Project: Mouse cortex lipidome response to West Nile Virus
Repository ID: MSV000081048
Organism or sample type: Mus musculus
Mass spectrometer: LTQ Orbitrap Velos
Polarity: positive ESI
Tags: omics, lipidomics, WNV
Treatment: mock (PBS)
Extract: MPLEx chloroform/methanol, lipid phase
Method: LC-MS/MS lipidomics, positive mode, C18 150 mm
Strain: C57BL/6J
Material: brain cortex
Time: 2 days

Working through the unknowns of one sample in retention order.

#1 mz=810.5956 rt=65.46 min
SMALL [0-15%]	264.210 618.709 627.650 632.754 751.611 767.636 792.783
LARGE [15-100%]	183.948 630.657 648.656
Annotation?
Ion formula probably C46H85NO8P+.

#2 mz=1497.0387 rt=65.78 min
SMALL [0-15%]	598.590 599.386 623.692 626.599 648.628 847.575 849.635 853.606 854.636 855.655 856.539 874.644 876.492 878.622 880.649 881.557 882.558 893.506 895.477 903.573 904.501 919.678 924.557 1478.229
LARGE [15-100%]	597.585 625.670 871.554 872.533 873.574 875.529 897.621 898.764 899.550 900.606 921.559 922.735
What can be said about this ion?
Ion formula probably C83H152NO17P2+. A better scan would help confirm this. Much of the strong signal is not assigned to this ion.

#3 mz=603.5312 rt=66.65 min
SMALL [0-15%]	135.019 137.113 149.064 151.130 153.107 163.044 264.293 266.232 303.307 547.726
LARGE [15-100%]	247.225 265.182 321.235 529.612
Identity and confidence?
The ion is C39H71O4+. A better scan would help confirm this.

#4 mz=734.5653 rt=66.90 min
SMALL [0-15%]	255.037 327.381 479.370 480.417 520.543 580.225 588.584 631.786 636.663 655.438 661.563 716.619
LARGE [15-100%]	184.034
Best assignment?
Ion formula probably C40H81NO8P+.

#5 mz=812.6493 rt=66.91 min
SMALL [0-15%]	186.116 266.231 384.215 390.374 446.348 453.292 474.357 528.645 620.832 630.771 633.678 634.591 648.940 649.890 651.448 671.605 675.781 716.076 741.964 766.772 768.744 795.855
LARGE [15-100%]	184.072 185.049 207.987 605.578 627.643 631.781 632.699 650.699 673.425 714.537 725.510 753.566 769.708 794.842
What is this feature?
Ion formula probably C47H91NO7P+.

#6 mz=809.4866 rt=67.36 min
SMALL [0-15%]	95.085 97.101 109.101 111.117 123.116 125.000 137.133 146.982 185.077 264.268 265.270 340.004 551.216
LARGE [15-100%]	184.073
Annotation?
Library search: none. Formula: undetermined. Small ions: 123.116 C9H15+, 111.117 C8H15+, 109.101 C8H13+, 97.101 C7H13+, 95.085 C7H11+.

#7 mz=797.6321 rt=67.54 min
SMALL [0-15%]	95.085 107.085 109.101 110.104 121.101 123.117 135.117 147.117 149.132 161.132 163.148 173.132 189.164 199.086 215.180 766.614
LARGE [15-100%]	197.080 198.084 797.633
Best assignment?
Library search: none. Formula: undetermined. Small ions: 109.101 C8H13+, 95.085 C7H11+.

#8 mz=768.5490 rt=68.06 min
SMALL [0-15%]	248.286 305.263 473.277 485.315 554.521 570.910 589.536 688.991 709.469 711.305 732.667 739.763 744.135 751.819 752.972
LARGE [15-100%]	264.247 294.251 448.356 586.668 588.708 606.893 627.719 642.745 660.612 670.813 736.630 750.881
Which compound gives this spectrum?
Ion formula probably C43H79NO8P+. A better scan would help confirm this.

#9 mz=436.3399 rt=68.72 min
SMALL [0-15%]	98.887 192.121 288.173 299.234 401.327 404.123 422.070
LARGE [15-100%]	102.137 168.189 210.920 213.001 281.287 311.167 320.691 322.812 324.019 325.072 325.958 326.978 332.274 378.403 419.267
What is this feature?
Ion formula probably C26H46NO4+.

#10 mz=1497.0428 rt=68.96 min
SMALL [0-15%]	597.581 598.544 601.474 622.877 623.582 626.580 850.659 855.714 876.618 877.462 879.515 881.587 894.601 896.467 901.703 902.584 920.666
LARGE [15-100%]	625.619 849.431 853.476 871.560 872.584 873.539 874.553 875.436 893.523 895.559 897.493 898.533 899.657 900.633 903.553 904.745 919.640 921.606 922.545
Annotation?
Ion formula probably C81H153NNaO17P2+. Another ion of the same compound would help confirm this. Much of the strong signal is not assigned to this ion.

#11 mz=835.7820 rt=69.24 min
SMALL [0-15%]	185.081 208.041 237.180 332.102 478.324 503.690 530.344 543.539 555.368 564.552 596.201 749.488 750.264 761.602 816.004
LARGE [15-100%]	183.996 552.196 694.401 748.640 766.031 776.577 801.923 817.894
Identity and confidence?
Ion formula probably C52H103N2O5+. Another ion of the same compound would help confirm this.

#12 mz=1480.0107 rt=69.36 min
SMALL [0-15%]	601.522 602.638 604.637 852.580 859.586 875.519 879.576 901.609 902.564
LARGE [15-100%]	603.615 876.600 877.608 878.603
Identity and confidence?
Ion formula probably C81H150NaO17P2+. A better scan would help confirm this. Much of the strong signal is not assigned to this ion.

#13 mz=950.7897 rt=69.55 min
SMALL [0-15%]	623.644 646.651 [C43H84NO2+] 647.619 694.526 [C41H75O6P+•] 695.584
LARGE [15-100%]	621.535 [C39H74O3P+] 622.522 645.529 693.509 [C40H72NO6P+•] 950.802 [precursor]
Which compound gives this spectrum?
Ion formula probably C57H109NO7P+. (p = 0.55)

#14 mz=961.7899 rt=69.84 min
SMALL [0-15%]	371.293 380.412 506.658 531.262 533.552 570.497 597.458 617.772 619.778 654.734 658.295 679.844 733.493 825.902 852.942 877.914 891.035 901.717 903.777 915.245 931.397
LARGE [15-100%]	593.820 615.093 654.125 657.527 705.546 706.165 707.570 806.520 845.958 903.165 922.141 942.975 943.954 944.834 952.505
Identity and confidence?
Ion formula probably C54H110N2O9P+.

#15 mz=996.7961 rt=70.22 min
SMALL [0-15%]	293.284 311.159 341.248 [C23H33O2+] 695.586 977.999 979.181
LARGE [15-100%]	651.589 [C41H79O5+] 979.875
Annotation?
Ion formula probably C65H106NO6+.

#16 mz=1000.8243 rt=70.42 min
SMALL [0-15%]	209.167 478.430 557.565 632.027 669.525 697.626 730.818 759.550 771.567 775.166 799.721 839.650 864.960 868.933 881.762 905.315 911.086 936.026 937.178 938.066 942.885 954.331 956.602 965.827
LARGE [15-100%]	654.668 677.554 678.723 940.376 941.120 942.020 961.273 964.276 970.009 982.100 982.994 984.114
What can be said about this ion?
Ion formula probably C65H110NO6+. A better scan would help confirm this.
